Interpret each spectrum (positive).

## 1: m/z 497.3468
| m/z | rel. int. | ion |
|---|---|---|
| 67.0547 | 35 | C5H7+ |
| 69.0702 | 28 | C5H9+ |
| 81.0701 | 100 | C6H9+ |
| 89.0597 | 30 |  |
| 93.0699 | 30 | C7H9+ |
| 95.0855 | 61 | C7H11+ |
| 99.0805 | 38 | C6H11O+ |
| 107.0856 | 26 | C8H11+ |
| 109.1013 | 26 | C8H13+ |
| 133.1015 | 25 | C10H13+ |
Assignment: Ion formula probably C28H49O7+. This scan alone may not settle the call. Observed at 4.7 min.

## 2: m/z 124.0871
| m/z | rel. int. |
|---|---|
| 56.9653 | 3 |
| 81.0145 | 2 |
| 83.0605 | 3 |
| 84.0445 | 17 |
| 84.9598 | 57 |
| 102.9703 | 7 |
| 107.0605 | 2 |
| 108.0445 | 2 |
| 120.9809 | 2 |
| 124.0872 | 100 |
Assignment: Ion formula probably C6H10N3+. This spectrum alone may not be enough to confirm it. Observed at 4.7 min.

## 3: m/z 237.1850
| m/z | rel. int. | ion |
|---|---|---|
| 59.0496 | 59 | C3H7O+ (loss of C12H18O) |
| 89.0598 | 24 |  |
| 95.0854 | 41 | C7H11+ (loss of C8H14O2) |
| 105.0335 | 93 | C7H5O+ (loss of C8H20O) |
| 121.1014 | 32 | C9H13+ (loss of C6H12O2) |
| 123.0807 | 44 | C8H11O+ (loss of C7H14O) |
| 135.1170 | 22 | C10H15+ (loss of C5H10O2) |
| 159.1172 | 21 | C12H15+ (loss of C3H10O2) |
| 163.0753 | 100 |  |
| 237.1851 | 33 | precursor |
Assignment: Likely formula C15H24O2 ([M+H]+, ion C15H25O2+). Observed at 4.6 min.

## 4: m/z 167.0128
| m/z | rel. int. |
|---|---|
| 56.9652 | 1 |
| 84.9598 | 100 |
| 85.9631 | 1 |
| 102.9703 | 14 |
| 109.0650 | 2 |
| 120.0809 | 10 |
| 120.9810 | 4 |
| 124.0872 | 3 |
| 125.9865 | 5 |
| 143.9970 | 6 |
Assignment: Likely calcium adduct ion: CaC5H7N2O2+. Observed at 4.8 min.

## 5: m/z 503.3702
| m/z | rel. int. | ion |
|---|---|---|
| 69.0702 | 9 | C5H9+ |
| 81.0700 | 12 | C6H9+ |
| 109.0649 | 11 | C7H9O+ |
| 114.0915 | 22 |  |
| 149.0599 | 11 | C9H9O2+ |
| 209.1176 | 13 | C12H17O3+ |
| 303.1589 | 19 |  |
| 317.1734 | 10 | C17H26NaO4+ (loss of C12H26O) |
| 435.2476 | 13 |  |
| 503.3705 | 100 | precursor |
Assignment: Ion formula probably C29H52NaO5+. This spectrum alone may not be enough to confirm it. Observed at 4.7 min.

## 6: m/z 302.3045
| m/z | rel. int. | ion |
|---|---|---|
| 81.0700 | 4 | C6H9+ |
| 88.0757 | 6 |  |
| 93.0700 | 3 | C7H9+ |
| 95.0855 | 5 | C7H11+ |
| 113.0597 | 10 |  |
| 127.0755 | 4 |  |
| 180.1019 | 4 |  |
| 267.1958 | 4 |  |
| 284.2947 | 6 | C18H38NO+ (loss of H2O) |
| 302.3053 | 100 | precursor |
Assignment: Ion formula C18H40NO2+; adduct and structure open. This scan alone may not settle the call. Observed at 4.7 min.

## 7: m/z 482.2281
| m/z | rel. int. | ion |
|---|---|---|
| 149.0963 | 10 | C10H13O+ |
| 152.0707 | 36 | C8H10NO2+ |
| 194.0816 | 40 | C10H12NO3+ |
| 229.1332 | 16 | C14H17N2O+ |
| 289.1546 | 84 | C16H21N2O3+ (loss of C10H11NO3) |
| 290.1583 | 13 |  |
| 299.1389 | 13 | C17H19N2O3+ (loss of C9H13NO3) |
| 301.1546 | 100 | C17H21N2O3+ (loss of C9H11NO3) |
| 302.1584 | 22 |  |
| 482.2281 | 17 | precursor |
Assignment: Likely formula C26H31N3O6 ([M+H]+, ion C26H32N3O6+). Observed at 4.8 min.

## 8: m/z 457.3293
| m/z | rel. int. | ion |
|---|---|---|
| 81.0701 | 12 | C6H9+ |
| 89.0598 | 11 |  |
| 91.8889 | 15 |  |
| 95.0855 | 15 | C7H11+ |
| 109.1012 | 13 | C8H13+ |
| 133.0861 | 11 |  |
| 149.0961 | 28 | C10H13O+ |
| 165.0911 | 100 | C10H13O2+ |
| 166.0948 | 12 |  |
| 457.3302 | 39 | precursor |
Assignment: Likely formula C27H46O4 ([M+Na]+, ion C27H46NaO4+). This scan alone may not settle the call. Observed at 4.8 min.

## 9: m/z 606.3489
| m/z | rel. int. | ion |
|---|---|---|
| 83.0856 | 26 | C6H11+ |
| 89.0597 | 20 | C4H9O2+ |
| 97.1011 | 28 | C7H13+ |
| 125.0963 | 51 | C8H13O+ |
| 171.1017 | 21 | C9H15O3+ |
| 189.1122 | 29 | C9H17O4+ |
| 213.1123 | 52 | C11H17O4+ |
| 227.1279 | 100 | C12H19O4+ |
| 383.2062 | 30 | C20H31O7+ |
| 401.2162 | 34 | C20H33O8+ |
Assignment: Ion formula probably C29H52NO12+. Observed at 4.6 min.

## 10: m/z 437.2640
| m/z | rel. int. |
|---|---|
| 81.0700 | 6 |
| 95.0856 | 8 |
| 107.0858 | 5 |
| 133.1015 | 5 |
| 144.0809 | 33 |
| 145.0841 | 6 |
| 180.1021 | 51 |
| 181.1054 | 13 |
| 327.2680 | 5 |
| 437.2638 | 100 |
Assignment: Ranked ion formulas (unconfirmed): C23H37N2O6+, score 0.12. By mass alone: 144.0809 C10H10N+, 133.1015 C10H13+, 107.0858 C8H11+, 95.0856 C7H11+, 81.0700 C6H9+. Observed at 4.6 min.

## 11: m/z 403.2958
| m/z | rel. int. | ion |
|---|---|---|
| 67.0546 | 62 | C5H7+ |
| 81.0701 | 79 | C6H9+ |
| 95.0857 | 72 | C7H11+ |
| 109.1014 | 61 | C8H13+ |
| 114.0918 | 82 | C6H12NO+ |
| 123.0808 | 48 | C8H11O+ |
| 147.0808 | 73 | C10H11O+ |
| 323.2376 | 84 | C23H31O+ (loss of CH8N2O2) |
| 369.2434 | 99 |  |
| 403.2962 | 100 | precursor |
Assignment: Ion formula probably C24H39N2O3+. This scan alone may not settle the call. Observed at 4.6 min.

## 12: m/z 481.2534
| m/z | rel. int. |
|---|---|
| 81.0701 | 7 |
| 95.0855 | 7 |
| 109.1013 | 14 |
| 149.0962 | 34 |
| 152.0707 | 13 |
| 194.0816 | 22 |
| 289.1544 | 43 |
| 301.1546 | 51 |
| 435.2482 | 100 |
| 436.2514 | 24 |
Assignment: Ranked ion formulas (unconfirmed): C24H37N2O8+, score 0.52; C28H37N2O3S+, score 0.14. The first would be C24H36N2O8 as [M+H]+. Under C24H37N2O8+: assigned ions: 435.2482 C23H35N2O6+, 301.1546 C17H21N2O3+, 289.1544 C16H21N2O3+, 194.0816 C10H12NO3+, 152.0707 C8H10NO2+, 149.0962 C10H13O+, 109.1013 C8H13+, 95.0855 C7H11+, 81.0701 C6H9+. Mass differences fit CH2O2 to 435.2482. Observed at 4.7 min.

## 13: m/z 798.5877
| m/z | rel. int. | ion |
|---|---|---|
| 145.1013 | 17 | C11H13+ |
| 309.2575 | 71 | C23H33+ |
| 310.2609 | 17 |  |
| 337.2524 | 17 | C24H33O+ |
| 355.2631 | 52 | C24H35O2+ |
| 356.2665 | 13 |  |
| 373.2736 | 75 | C24H37O3+ |
| 374.2769 | 18 |  |
| 391.2841 | 100 | C24H39O4+ |
| 392.2875 | 26 |  |
Assignment: [2M+NH4]+ of C24H38O4; probably 12-Ketolithocholic acid, CC(CCC(=O)O)C1CCC2C3CCC4CC(O)CCC4(C)C3CC(=O)C12C or a near isomer. This ion alone may not settle the call. Observed at 4.7 min.

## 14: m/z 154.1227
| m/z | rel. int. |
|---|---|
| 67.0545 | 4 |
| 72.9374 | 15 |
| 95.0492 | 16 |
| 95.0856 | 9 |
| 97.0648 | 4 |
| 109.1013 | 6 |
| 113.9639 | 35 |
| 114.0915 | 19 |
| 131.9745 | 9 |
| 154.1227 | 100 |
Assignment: Ion formula probably C9H16NO+. Observed at 4.7 min.

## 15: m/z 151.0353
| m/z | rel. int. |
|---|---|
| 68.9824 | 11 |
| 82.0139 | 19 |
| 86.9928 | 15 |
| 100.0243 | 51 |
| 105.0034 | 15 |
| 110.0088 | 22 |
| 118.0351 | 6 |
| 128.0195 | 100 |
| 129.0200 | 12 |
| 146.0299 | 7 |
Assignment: Likely magnesium adduct ion: MgC5H7N2O2+. Observed at 4.6 min.

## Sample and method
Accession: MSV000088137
